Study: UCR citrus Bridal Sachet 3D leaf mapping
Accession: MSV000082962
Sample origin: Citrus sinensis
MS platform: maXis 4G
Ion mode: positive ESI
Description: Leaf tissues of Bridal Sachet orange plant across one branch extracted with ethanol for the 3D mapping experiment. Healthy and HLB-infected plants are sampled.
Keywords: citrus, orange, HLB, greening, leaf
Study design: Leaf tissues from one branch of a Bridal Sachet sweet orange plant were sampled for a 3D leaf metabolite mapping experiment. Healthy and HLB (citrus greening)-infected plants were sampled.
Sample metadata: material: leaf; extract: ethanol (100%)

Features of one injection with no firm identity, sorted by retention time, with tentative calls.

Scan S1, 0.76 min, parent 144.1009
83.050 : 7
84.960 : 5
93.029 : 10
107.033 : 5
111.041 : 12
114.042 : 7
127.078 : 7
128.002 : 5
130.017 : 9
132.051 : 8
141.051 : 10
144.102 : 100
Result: Tentative composition C7H14NO2+. A better scan would help confirm this.

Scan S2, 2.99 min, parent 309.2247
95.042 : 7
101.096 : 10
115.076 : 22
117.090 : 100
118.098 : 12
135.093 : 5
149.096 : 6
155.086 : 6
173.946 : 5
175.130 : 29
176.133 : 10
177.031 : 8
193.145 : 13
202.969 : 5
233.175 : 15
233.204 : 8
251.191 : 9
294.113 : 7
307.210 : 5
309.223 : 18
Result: C15H33O6+; most likely C15H32O6 as [M+H]+. No structure assigned. A better scan would help confirm this.
Chance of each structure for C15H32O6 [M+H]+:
PPG (5), CC(O)COC(C)COC(C)COC(C)COC(C)CO, p=0.22
CC(O)COC(C)COCC(C)OCC(C)OCC(C)O, p=0.03
something else, p=0.75
Peaks:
m/z 101.096 C6H13O+
m/z 115.076 C6H11O2+
m/z 117.090 C6H13O2+
m/z 149.096 C10H13O+
m/z 233.175 C12H25O4+
m/z 309.223 precursor

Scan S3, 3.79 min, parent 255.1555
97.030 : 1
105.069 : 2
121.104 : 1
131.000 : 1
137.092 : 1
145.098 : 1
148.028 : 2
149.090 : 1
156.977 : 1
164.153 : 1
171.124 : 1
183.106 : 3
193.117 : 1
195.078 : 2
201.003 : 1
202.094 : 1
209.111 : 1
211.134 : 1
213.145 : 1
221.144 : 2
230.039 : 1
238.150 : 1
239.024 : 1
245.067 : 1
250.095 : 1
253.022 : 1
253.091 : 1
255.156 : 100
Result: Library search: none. Formula: undetermined. Losses from the precursor: C2H2O to 213.145. Fragments with one fitting formula: 149.090 C5H13N2O3+.

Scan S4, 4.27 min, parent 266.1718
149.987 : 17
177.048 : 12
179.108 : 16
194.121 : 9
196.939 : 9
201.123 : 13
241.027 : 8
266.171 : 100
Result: Composition C13H25NNaO3+; not identified further. Another ion of the same compound would help confirm this.

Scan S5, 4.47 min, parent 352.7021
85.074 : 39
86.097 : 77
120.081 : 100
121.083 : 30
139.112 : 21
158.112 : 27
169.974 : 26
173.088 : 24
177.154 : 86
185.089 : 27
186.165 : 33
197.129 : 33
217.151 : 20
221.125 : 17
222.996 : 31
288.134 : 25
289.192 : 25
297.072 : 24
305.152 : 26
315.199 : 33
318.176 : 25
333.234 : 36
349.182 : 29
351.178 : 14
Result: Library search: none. Formula: undetermined. Fragments with one fitting formula: 120.081 C8H10N+, 86.097 C5H12N+. Commonly read as 120.081 (phenylalanine immonium), 86.097 (leucine or isoleucine immonium), though other structures fit.

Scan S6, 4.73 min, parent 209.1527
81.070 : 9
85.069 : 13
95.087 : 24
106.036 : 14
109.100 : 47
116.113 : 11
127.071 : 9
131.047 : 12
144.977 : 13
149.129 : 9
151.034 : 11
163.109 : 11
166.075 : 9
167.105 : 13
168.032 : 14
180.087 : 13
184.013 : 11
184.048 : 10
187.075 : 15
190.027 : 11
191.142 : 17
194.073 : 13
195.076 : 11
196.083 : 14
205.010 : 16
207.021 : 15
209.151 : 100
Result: Tentative composition C13H21O2+.

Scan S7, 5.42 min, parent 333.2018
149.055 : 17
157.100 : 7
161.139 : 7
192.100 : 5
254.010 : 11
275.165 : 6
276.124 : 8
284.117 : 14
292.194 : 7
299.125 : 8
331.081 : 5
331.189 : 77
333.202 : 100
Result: Tentative composition C18H30NaO4+. Another ion of the same compound would help confirm this.

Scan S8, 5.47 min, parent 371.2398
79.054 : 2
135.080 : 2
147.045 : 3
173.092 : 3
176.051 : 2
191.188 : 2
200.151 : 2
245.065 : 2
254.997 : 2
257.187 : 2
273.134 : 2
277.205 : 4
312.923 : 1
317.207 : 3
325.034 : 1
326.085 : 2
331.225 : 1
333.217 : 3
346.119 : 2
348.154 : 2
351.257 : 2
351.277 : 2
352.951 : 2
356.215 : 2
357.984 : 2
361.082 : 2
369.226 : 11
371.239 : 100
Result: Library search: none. Formula: undetermined. Losses from the precursor: 3 H2O to 317.207. Fragments with one fitting formula: 79.054 C6H7+.

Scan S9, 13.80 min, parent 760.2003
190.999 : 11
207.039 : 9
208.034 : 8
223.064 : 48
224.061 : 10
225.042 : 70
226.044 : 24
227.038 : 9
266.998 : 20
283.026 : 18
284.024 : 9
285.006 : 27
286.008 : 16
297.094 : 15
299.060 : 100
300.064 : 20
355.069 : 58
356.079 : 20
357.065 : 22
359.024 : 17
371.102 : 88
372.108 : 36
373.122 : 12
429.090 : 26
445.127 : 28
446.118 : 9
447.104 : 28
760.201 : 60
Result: Likely siloxane background ion.
